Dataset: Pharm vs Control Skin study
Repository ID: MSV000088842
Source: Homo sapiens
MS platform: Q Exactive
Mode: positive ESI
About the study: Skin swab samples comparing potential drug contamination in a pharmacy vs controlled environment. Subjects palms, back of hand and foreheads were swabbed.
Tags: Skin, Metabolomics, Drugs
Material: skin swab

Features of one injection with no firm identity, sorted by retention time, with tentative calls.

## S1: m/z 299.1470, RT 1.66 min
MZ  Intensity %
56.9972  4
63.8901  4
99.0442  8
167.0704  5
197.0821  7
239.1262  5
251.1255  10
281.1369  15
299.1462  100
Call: Tentative composition C13H24NaO6+. Estimated probability 0.68.
Assigned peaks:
- 299.1462 C13H24NaO6+ precursor
- 281.1369 C13H22NaO5+ (H2O lost)
- 251.1255 C12H20NaO4+ (CH4O2 lost)
- 239.1262 C11H20NaO4+ (C2H4O2 lost)
- 197.0821 C10H13O4+
- 99.0442 C5H7O2+
- 56.9972 C2HO2+

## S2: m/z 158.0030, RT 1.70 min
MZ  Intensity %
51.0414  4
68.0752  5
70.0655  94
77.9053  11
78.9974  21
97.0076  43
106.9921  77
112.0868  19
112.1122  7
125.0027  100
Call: Formula: undetermined. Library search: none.

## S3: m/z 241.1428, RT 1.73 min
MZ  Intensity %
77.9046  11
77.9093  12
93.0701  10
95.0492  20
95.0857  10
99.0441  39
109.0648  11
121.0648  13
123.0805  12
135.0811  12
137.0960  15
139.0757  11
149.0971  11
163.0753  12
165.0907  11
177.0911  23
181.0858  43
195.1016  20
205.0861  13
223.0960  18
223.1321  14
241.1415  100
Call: Precursor loses H2O to 223.1321, C2H6O to 195.1016, C6H10O4 to 95.0857. By mass alone: 139.0757 C8H11O2+, 137.0960 C9H13O+, 123.0805 C8H11O+, 121.0648 C8H9O+, 109.0648 C7H9O+, 99.0441 C5H7O2+, 95.0857 C7H11+, 95.0492 C6H7O+, 93.0701 C7H9+. Formula: undetermined. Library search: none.

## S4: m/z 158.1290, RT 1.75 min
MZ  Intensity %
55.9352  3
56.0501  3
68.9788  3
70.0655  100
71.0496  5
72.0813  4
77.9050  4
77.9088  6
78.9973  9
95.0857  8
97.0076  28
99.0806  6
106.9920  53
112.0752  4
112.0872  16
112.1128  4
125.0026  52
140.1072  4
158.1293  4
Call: Tentative composition C7H16N3O+. Much of the strong signal is not assigned to this ion.

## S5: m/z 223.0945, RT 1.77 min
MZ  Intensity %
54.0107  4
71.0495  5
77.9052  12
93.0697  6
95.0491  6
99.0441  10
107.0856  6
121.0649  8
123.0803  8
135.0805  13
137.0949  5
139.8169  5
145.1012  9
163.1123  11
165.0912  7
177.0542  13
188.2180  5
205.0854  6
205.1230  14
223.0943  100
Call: Tentative composition C10H16NaO4+. A better scan would help confirm this.

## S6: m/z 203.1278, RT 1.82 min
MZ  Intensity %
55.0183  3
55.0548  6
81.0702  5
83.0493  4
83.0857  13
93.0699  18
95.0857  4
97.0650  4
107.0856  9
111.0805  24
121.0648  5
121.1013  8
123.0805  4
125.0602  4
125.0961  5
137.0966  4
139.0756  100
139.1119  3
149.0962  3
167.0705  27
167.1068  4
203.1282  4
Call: [M+H]+ of C10H18O4; a weak lead is Sebacic acid, O=C(O)CCCCCCCCC(=O)O or something close to it. Estimated probability 0.53.
Possible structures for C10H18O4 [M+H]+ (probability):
- Sebacic acid, O=C(O)CCCCCCCCC(=O)O 0.44
- something else 0.56
Assigned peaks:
- 203.1282 C10H19O4+ precursor
- 139.0756 C8H11O2+ (C2H8O2 lost)
- 125.0961 C8H13O+ (C2H6O3 lost)
- 125.0602 C7H9O2+ (C3H10O2 lost)
- 123.0805 C8H11O+ (C2H8O3 lost)
- 121.1013 C9H13+ (CH6O4 lost)
- 121.0648 C8H9O+ (C2H10O3 lost)
- 111.0805 C7H11O+ (C3H8O3 lost)
- 107.0856 C8H11+ (C2H8O4 lost)
- 97.0650 C6H9O+
- 93.0699 C7H9+
- 83.0857 C6H11+
- 83.0493 C5H7O+
- 81.0702 C6H9+
- 55.0548 C4H7+

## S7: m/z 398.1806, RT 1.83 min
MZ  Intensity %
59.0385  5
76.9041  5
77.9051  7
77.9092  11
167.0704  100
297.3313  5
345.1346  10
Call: Tentative composition C19H28NO8+. A better scan would help confirm this. Estimated probability 0.82.
Assigned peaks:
- 345.1346 C19H21O6+ (2 H2O + NH3 lost)
- 167.0704 C9H11O3+

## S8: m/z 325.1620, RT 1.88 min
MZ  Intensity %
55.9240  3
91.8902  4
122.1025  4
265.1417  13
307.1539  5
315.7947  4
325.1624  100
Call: Tentative composition C15H26NaO6+. A better scan would help confirm this.

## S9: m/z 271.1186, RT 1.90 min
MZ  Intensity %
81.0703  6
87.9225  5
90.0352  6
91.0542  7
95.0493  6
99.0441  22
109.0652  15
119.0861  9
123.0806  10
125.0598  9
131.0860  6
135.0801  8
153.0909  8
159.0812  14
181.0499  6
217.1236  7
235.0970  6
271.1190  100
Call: Precursor loses 2 H2O to 235.0970, C6H10O4 to 125.0598, C6H10O5 to 109.0652, C6H12O6 to 91.0542. By mass alone: 131.0860 C10H11+, 125.0598 C7H9O2+, 123.0806 C8H11O+, 119.0861 C9H11+, 109.0652 C7H9O+, 99.0441 C5H7O2+, 95.0493 C6H7O+, 91.0542 C7H7+, 81.0703 C6H9+. Commonly read as 91.0542 (benzyl or tropylium), though other structures fit. Formula: undetermined. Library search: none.

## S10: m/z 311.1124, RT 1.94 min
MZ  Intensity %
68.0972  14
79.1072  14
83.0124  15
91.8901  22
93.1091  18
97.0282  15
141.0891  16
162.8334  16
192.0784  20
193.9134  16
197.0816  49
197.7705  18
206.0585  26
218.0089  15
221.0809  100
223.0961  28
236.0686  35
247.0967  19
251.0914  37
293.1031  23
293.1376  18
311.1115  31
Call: Tentative composition C15H19O7+. Estimated probability 0.79.
Assigned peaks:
- 311.1115 C15H19O7+ precursor
- 293.1031 C15H17O6+ (H2O lost)
- 251.0914 C13H15O5+ (C2H4O2 lost)
- 247.0967 C14H15O4+ (CH2O2 + H2O lost)
- 236.0686 C12H12O5+•
- 223.0961 C12H15O4+ (C3H4O3 lost)
- 221.0809 C12H13O4+ (C3H6O3 lost)
- 206.0585 C11H10O4+•
- 197.0816 C10H13O4+
- 192.0784 C11H12O3+•
- 97.0282 C5H5O2+
- 83.0124 C4H3O2+

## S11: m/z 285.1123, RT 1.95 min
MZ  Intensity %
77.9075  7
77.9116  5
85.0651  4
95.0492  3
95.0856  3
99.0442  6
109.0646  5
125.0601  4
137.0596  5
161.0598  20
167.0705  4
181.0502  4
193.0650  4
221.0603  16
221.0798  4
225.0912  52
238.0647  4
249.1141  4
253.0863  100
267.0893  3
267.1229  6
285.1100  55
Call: Precursor loses CH4O to 253.0863, C2H4O2 to 225.0912. Ranked ion formulas (unconfirmed): C17H17O4+ (score 0.86, explains 75%). The first would be C17H16O4 as [M+H]+. If C17H17O4+: peaks explained: 253.0863 C16H13O3+, 225.0912 C15H13O2+, 221.0603 C15H9O2+, 167.0705 C9H11O3+, 161.0598 C10H9O2+, 137.0596 C8H9O2+, 109.0646 C7H9O+, 99.0442 C5H7O2+, 85.0651 C5H9O+. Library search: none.

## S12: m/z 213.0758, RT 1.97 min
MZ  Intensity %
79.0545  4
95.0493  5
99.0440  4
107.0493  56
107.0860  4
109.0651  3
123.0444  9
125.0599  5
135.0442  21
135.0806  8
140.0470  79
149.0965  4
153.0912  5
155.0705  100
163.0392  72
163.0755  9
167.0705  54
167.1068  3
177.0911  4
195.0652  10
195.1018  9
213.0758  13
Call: [M+H]+ of C10H12O5, probably Danielone, COc1cc(C(=O)CO)cc(OC)c1O. Class: Organooxygen compounds. Estimated probability 0.74.
Possible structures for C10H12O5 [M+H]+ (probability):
- Danielone, COc1cc(C(=O)CO)cc(OC)c1O 0.74
- something else 0.26
Assigned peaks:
- 213.0758 C10H13O5+ precursor
- 195.0652 C10H11O4+ (H2O lost)
- 167.0705 C9H11O3+ (CH2O2 lost)
- 163.0392 C9H7O3+ (CH6O2 lost)
- 155.0705 C8H11O3+ (*c1cc(OC)c(O)c(OC)c1)
- 140.0470 C7H8O3+•
- 135.0806 C9H11O+ (CH2O4 lost)
- 135.0442 C8H7O2+ methylenedioxybenzyl or methoxybenzoyl
- 125.0599 C7H9O2+ (C3H4O3 lost)
- 123.0444 C7H7O2+ (C3H6O3 lost)
- 107.0493 C7H7O+
- 95.0493 C6H7O+
- 79.0545 C6H7+

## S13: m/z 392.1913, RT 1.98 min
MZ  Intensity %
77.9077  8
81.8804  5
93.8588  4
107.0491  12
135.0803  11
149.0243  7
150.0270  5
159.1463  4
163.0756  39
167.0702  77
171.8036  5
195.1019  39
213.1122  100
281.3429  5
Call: [M+NH4]+ of C17H26O9; a weak lead is Dihydrosyringin, COc1cc(CCCO)cc(OC)c1OC1OC(CO)C(O)C(O)C1O or something close to it. Class: Organooxygen compounds. Estimated probability 0.60.
Possible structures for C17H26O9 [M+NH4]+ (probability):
- Dihydrosyringin, COc1cc(CCCO)cc(OC)c1OC1OC(CO)C(O)C(O)C1O 0.60
- something else 0.40
Assigned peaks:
- 213.1122 C11H17O4+
- 195.1019 C11H15O3+
- 167.0702 C9H11O3+
- 163.0756 C10H11O2+
- 149.0243 C8H5O3+
- 135.0803 C9H11O+
- 107.0491 C7H7O+

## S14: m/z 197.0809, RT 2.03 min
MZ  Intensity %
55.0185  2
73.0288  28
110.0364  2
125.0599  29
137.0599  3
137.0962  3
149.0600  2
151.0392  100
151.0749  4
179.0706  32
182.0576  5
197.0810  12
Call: [M+H]+ of C10H12O4; best candidate, uncertain: beta-Hydroxypropiovanillone, COc1cc(C(=O)CCO)ccc1O. Class: Organooxygen compounds. Estimated probability 0.58.
Possible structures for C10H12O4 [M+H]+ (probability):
- beta-Hydroxypropiovanillone, COc1cc(C(=O)CCO)ccc1O 0.58
- 3-hydroxy-1-(3-hydroxy-4-methoxyphenyl)propan-1-one, COc1ccc(C(=O)CCO)cc1O 0.03
- something else 0.39
Assigned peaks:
- 197.0810 C10H13O4+ precursor
- 179.0706 C10H11O3+ (H2O lost)
- 151.0749 C9H11O2+ (CH2O2 lost)
- 151.0392 C8H7O3+ (C2H6O lost)
- 125.0599 C7H9O2+ (C3H4O2 lost)
- 73.0288 C3H5O2+

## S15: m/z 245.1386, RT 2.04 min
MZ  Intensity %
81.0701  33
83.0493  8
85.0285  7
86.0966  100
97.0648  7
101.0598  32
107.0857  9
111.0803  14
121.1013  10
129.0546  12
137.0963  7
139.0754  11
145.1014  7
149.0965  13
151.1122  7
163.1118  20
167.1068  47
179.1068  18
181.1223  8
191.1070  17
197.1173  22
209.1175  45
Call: Precursor loses 2 H2O to 209.1175, 3 H2O to 191.1070. By mass alone: 167.1068 C10H15O2+, 151.1122 C10H15O+, 139.0754 C8H11O2+, 137.0963 C9H13O+, 129.0546 C6H9O3+, 121.1013 C9H13+, 111.0803 C7H11O+, 107.0857 C8H11+, 101.0598 C5H9O2+, 97.0648 C6H9O+, 86.0966 C5H12N+, 85.0285 C4H5O2+, 83.0493 C5H7O+, 81.0701 C6H9+. Commonly read as 86.0966 (leucine or isoleucine immonium), though other structures fit. Formula: undetermined. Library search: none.
